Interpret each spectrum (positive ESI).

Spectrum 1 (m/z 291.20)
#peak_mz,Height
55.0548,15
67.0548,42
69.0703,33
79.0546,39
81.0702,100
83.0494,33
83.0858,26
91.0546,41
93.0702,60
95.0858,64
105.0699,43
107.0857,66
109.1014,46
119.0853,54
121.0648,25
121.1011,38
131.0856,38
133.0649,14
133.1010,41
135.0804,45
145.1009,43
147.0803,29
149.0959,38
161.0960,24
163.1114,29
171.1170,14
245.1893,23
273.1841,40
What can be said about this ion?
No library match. No confident formula. By mass alone: 91.0546 C7H7+, 83.0858 C6H11+, 83.0494 C5H7O+, 81.0702 C6H9+, 79.0546 C6H7+, 69.0703 C5H9+, 67.0548 C5H7+, 55.0548 C4H7+. Observed at 309 s.

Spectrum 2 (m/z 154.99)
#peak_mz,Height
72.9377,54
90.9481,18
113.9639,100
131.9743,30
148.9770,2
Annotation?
Reads as inorganic or metal-containing ion. (p = 0.80). Observed at 303 s.

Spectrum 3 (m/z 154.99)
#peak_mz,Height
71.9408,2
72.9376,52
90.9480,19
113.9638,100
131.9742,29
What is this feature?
Reads as inorganic or metal-containing ion. (p = 0.80). Observed at 310 s.

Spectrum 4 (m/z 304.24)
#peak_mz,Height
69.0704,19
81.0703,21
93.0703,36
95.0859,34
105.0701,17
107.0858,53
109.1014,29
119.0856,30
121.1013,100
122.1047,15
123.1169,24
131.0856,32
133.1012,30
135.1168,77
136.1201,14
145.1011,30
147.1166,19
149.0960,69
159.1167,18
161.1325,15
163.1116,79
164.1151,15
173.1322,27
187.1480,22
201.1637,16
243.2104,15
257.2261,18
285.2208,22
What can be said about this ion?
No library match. No confident formula. By mass alone: 173.1322 C13H17+, 161.1325 C12H17+, 159.1167 C12H15+, 147.1166 C11H15+, 145.1011 C11H13+, 131.0856 C10H11+, 123.1169 C9H15+, 119.0856 C9H11+, 109.1014 C8H13+, 107.0858 C8H11+, 105.0701 C8H9+, 95.0859 C7H11+, 93.0703 C7H9+, 81.0703 C6H9+, 69.0704 C5H9+. Observed at 307 s.

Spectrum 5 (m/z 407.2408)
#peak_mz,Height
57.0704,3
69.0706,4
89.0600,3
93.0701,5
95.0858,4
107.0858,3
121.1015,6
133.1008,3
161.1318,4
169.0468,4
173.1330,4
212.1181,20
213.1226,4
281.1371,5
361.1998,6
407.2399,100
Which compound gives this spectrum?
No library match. No confident formula. By mass alone: 173.1330 C13H17+, 107.0858 C8H11+, 95.0858 C7H11+, 93.0701 C7H9+, 89.0600 C4H9O2+, 69.0706 C5H9+, 57.0704 C4H9+. Observed at 306 s.

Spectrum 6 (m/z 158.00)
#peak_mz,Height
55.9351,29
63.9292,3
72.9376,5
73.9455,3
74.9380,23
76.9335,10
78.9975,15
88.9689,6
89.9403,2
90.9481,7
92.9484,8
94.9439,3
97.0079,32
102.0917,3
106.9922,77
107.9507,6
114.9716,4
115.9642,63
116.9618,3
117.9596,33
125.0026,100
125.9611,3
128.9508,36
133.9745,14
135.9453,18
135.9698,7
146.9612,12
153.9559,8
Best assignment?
Reads as inorganic or metal-containing ion. A better scan would help confirm this. (p = 0.78). Observed at 299 s.

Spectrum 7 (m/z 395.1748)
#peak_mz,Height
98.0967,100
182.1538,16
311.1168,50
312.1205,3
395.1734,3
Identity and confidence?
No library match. No confident formula. By mass alone: 98.0967 C6H12N+. Observed at 302 s.

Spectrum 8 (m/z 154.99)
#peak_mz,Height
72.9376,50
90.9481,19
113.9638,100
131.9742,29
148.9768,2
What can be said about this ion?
Reads as inorganic or metal-containing ion. (p = 0.80). Observed at 306 s.

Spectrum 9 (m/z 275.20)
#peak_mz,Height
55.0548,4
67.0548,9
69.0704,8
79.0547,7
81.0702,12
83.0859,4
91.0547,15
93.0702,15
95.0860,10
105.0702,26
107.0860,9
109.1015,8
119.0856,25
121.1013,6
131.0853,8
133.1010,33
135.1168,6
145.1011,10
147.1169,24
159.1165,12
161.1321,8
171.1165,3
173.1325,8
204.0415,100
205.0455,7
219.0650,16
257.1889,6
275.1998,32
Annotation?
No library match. No confident formula. By mass alone: 173.1325 C13H17+, 161.1321 C12H17+, 159.1165 C12H15+, 147.1169 C11H15+, 145.1011 C11H13+, 131.0853 C10H11+, 119.0856 C9H11+, 109.1015 C8H13+, 107.0860 C8H11+, 105.0702 C8H9+, 95.0860 C7H11+, 93.0702 C7H9+, 91.0547 C7H7+, 81.0702 C6H9+, 79.0547 C6H7+, 69.0704 C5H9+, 67.0548 C5H7+. Observed at 300 s.

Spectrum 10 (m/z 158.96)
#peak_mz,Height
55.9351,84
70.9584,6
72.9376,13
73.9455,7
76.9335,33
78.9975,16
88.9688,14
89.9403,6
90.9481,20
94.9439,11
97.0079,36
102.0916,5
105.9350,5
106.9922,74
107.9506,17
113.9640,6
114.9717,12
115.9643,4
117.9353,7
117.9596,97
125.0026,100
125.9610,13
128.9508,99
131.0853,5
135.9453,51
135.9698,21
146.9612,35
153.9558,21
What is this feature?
Likely calcium adduct ion: CaC4H2NO2Na+. (p = 0.69). Observed at 302 s.

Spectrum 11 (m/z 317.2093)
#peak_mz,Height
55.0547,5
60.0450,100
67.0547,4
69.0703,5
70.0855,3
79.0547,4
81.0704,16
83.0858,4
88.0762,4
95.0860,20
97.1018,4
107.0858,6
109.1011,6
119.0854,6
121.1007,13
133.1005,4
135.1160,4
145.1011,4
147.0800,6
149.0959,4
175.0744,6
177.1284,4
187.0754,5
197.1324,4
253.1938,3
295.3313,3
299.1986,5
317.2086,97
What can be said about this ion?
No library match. No confident formula. By mass alone: 119.0854 C9H11+, 109.1011 C8H13+, 107.0858 C8H11+, 95.0860 C7H11+, 81.0704 C6H9+, 69.0703 C5H9+, 60.0450 C2H6NO+. Observed at 299 s.

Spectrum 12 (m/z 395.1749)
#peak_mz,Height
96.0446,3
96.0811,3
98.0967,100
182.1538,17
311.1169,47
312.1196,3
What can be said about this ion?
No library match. No confident formula. By mass alone: 98.0967 C6H12N+. Observed at 306 s.

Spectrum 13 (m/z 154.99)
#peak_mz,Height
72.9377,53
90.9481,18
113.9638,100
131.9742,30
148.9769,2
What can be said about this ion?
Reads as inorganic or metal-containing ion. (p = 0.80). Observed at 299 s.

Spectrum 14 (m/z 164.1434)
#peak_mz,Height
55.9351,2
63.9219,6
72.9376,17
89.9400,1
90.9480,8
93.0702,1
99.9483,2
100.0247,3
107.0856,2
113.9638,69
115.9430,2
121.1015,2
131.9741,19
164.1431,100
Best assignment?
Reads as inorganic or metal-containing ion. (p = 0.80). Observed at 309 s.

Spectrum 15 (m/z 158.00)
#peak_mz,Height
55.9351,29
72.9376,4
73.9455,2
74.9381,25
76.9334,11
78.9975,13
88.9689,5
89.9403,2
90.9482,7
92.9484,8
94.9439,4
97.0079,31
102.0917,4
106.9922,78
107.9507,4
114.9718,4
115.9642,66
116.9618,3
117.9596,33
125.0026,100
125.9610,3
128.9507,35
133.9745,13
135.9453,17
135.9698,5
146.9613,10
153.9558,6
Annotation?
Reads as inorganic or metal-containing ion. A better scan would help confirm this. (p = 0.78). Observed at 303 s.

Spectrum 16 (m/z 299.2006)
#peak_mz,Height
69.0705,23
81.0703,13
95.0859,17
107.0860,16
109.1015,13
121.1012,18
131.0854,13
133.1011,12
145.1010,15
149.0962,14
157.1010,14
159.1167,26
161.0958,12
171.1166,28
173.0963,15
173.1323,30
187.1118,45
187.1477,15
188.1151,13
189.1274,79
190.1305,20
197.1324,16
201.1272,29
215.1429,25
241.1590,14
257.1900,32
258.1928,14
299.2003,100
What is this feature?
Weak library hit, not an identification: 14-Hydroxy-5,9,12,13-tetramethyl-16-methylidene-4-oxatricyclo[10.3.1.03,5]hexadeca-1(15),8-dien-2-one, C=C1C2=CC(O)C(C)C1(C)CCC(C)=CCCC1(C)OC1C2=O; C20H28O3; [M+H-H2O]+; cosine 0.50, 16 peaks. No confident formula. By mass alone: 173.1323 C13H17+, 171.1166 C13H15+, 159.1167 C12H15+, 157.1010 C12H13+, 149.0962 C10H13O+, 145.1010 C11H13+, 131.0854 C10H11+, 109.1015 C8H13+, 107.0860 C8H11+, 95.0859 C7H11+, 81.0703 C6H9+, 69.0705 C5H9+. Observed at 312 s.

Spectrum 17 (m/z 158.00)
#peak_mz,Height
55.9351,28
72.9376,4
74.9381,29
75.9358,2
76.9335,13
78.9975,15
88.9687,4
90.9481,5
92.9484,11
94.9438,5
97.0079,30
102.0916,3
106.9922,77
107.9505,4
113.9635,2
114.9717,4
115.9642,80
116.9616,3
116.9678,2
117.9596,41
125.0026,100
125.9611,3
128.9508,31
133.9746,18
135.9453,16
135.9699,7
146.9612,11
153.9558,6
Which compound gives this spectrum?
Reads as inorganic or metal-containing ion. A better scan would help confirm this. (p = 0.78). Observed at 311 s.

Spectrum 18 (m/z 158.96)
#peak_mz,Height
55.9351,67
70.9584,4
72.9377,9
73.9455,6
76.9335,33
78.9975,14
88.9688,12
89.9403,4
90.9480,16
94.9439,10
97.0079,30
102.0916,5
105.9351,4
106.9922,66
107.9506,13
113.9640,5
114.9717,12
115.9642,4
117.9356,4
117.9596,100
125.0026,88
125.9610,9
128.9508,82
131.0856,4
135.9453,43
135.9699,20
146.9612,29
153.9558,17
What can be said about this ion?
Likely calcium adduct ion: CaC4H2NO2Na+. (p = 0.69). Observed at 309 s.

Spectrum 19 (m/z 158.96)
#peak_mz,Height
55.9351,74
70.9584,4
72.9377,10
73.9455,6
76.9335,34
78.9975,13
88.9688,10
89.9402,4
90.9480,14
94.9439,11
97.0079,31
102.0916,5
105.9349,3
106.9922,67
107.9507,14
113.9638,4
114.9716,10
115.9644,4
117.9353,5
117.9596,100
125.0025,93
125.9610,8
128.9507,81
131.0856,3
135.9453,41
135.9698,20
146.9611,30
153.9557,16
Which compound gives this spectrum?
Likely calcium adduct ion: CaC4H2NO2Na+. (p = 0.69). Observed at 306 s.

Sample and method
Species: Euphorbiaceae
Acquired on: Q-Exactive Plus
Preparation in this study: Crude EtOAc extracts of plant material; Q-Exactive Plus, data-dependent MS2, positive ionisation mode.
Method: Q-Exactive Plus, ddMS2, positive mode
Extract: ethyl acetate
Material: plant crude extract
Setting: New Caledonia
Study: New Caledonian Euphorbiaceae part1
